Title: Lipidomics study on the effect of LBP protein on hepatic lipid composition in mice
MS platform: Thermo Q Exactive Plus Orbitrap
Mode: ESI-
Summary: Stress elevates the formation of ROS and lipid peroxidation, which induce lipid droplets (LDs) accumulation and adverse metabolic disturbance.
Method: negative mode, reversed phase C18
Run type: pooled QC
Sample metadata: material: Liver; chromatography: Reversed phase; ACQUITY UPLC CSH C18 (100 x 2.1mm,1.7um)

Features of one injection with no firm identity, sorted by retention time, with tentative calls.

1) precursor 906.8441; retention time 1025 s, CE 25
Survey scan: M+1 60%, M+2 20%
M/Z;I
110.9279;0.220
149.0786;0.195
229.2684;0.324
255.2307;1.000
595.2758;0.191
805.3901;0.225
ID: Ion formula probably C57H112NO6-. Much of the strong signal is not assigned to this ion.

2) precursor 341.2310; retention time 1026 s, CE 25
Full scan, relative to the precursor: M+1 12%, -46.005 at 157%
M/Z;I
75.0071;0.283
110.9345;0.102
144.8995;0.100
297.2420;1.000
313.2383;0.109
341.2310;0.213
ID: Ion formula probably C19H33O5-. This ion alone may not settle the call.
Fragment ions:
297.2420: C18H33O3- (loss of CO2)
341.2310: C19H33O5- (precursor)

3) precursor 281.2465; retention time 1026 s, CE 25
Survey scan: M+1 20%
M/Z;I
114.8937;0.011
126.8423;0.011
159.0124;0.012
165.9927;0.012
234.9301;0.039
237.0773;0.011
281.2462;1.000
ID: The ion is C18H33O2-. Possibly formed in the source.

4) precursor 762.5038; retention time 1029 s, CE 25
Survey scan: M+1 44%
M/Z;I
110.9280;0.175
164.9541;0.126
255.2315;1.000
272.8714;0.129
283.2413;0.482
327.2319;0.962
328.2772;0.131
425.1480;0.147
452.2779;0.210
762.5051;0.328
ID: Likely the lipid PE 38:6 (C43H74NO8P, [M-H]-).
Fragment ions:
255.2315: C16H31O2-
283.2413: C21H31-
452.2779: C28H38NO4-
762.5051: C43H73NO8P- (precursor)

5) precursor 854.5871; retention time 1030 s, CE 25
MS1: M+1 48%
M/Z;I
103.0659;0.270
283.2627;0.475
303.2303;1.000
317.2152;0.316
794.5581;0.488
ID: Likely the lipid PC 38:4 (C46H84NO8P, [M+HCOO]-).
Fragment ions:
283.2627: C18H35O2-
303.2303: C20H31O2-

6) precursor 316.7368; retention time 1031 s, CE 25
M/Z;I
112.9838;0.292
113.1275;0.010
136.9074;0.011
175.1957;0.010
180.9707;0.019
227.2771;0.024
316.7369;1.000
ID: Likely inorganic or metal-containing ion. The spectrum may be mixed.

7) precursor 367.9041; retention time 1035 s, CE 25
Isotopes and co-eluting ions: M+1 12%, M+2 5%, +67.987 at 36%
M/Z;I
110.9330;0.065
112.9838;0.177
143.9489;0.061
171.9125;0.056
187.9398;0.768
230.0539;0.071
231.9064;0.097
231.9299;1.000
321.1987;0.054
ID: Likely inorganic or metal-containing ion.

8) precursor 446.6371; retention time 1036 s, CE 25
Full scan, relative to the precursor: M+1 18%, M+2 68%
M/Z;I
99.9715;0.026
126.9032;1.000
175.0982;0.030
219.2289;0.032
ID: Likely inorganic or metal-containing ion.

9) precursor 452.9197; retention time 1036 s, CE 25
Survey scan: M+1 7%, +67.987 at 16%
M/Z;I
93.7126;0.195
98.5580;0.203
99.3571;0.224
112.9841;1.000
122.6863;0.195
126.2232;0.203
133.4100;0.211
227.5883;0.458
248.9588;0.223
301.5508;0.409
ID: Reads as salt cluster ion (C7H3O10F6Na4-).

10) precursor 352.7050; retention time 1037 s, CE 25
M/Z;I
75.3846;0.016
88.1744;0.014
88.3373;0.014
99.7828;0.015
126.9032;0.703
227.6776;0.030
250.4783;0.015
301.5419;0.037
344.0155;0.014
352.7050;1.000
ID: Likely inorganic or metal-containing ion. This scan alone may not settle the call.

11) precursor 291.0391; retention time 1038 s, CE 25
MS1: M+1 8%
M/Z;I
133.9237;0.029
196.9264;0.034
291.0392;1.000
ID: Likely inorganic or metal-containing ion. This scan alone may not settle the call.

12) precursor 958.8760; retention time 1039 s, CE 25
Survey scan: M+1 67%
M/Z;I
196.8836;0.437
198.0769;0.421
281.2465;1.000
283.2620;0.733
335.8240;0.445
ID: Ion formula probably C61H116NO6-. This scan alone may not settle the call.
Fragment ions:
281.2465: C18H33O2-
283.2620: C18H35O2-

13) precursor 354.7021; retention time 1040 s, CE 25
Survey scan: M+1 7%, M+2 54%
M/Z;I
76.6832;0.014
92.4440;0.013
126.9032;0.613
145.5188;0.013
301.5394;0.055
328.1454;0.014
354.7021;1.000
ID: Likely inorganic or metal-containing ion. This scan alone may not settle the call.

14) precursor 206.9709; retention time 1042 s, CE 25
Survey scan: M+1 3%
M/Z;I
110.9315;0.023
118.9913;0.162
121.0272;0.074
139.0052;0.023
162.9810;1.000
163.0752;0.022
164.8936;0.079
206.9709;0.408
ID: Likely inorganic or metal-containing ion. This scan alone may not settle the call.

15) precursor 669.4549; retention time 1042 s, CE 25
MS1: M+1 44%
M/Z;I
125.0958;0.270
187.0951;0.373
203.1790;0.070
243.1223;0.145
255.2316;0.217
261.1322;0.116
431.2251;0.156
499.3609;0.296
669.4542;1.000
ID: The ion is C37H65O10-.
Fragment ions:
125.0958: C8H13O-
203.1790: C15H23-
243.1223: C12H19O5-
255.2316: C16H31O2-
261.1322: C12H21O6-
431.2251: C21H35O9-
499.3609: C28H51O7-
669.4542: C37H65O10- (precursor)

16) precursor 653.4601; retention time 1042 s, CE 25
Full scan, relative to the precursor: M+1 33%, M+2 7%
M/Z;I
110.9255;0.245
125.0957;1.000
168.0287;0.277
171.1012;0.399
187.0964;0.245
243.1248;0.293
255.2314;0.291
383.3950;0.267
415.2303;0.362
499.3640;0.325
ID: Ion formula probably C37H65O9-.
Fragment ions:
125.0957: C8H13O-
171.1012: C9H15O3-
187.0964: C9H15O4-
255.2314: C16H31O2-
415.2303: C21H35O8-

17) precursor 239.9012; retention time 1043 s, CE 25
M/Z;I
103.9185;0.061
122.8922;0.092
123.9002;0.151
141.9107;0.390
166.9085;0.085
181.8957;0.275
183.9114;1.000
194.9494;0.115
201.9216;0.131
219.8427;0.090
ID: Likely inorganic or metal-containing ion. The spectrum may be mixed.

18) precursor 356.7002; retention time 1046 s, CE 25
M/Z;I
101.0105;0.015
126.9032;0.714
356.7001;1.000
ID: Likely inorganic or metal-containing ion.

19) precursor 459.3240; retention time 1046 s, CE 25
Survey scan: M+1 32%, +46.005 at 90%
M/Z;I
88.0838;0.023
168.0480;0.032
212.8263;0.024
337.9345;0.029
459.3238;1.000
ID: Ion formula probably C32H43O2-. This ion alone may not settle the call.

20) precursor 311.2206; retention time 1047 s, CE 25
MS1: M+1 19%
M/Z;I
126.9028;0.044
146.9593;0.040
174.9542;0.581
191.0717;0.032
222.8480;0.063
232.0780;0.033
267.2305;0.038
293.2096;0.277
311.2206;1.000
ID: Ion formula probably C18H31O4-.

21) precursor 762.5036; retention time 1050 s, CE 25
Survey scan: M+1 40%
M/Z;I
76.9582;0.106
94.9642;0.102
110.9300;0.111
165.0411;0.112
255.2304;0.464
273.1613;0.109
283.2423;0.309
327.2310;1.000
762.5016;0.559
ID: Likely the lipid PE 38:6 (C43H74NO8P, [M-H]-).
Fragment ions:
165.0411: C8H7NO3-•
255.2304: C16H31O2-
273.1613: C14H26O3P-
327.2310: C22H31O2-
762.5016: C43H73NO8P- (precursor)

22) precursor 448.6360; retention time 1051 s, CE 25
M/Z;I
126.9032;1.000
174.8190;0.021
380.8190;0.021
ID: Likely inorganic or metal-containing ion.

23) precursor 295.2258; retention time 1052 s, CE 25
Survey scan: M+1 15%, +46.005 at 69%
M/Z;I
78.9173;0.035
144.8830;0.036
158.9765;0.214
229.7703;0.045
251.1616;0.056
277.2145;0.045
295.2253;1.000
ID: Ion formula probably C18H31O3-. This scan alone may not settle the call.

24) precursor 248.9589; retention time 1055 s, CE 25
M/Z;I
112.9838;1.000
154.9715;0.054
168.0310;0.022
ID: Likely inorganic or metal-containing ion. The spectrum may be mixed.

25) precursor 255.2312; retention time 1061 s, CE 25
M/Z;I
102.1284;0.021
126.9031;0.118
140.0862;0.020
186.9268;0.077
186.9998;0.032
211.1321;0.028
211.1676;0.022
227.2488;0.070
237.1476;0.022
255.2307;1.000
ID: Ion formula probably C16H31O2-. This scan alone may not settle the call. The spectrum may be mixed.

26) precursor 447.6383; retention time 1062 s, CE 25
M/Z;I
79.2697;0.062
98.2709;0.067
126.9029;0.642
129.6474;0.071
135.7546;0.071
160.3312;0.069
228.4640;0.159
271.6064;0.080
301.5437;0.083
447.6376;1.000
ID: Likely inorganic or metal-containing ion. This scan alone may not settle the call.

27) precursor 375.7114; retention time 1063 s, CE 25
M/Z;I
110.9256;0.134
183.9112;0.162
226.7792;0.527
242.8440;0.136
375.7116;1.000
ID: Likely inorganic or metal-containing ion.

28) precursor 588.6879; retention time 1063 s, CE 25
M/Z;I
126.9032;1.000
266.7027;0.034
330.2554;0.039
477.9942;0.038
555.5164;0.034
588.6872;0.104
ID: Likely inorganic or metal-containing ion.

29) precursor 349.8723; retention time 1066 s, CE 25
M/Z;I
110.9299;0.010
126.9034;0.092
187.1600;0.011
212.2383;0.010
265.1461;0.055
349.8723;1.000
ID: Likely inorganic or metal-containing ion. This scan alone may not settle the call.

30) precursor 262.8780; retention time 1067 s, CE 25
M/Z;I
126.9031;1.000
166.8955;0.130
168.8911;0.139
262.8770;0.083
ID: Likely inorganic or metal-containing ion. The spectrum may be mixed.

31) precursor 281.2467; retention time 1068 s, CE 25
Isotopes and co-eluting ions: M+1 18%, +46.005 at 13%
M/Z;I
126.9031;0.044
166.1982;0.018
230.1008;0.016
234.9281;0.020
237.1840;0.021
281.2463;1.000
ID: Ion formula probably C18H33O2-.

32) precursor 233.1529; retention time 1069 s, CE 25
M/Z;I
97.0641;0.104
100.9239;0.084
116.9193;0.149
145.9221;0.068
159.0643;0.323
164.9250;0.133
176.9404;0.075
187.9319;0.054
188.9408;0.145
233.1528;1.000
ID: Likely inorganic or metal-containing ion. This scan alone may not settle the call. The spectrum may be mixed.

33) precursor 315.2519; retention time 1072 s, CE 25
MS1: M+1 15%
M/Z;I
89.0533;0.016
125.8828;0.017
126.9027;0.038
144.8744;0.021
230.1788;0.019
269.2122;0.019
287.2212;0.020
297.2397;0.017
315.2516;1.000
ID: Ion formula probably C18H35O4-.

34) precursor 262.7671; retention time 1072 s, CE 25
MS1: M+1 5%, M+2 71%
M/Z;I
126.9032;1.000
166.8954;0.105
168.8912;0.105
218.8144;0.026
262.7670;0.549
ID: Likely inorganic or metal-containing ion.
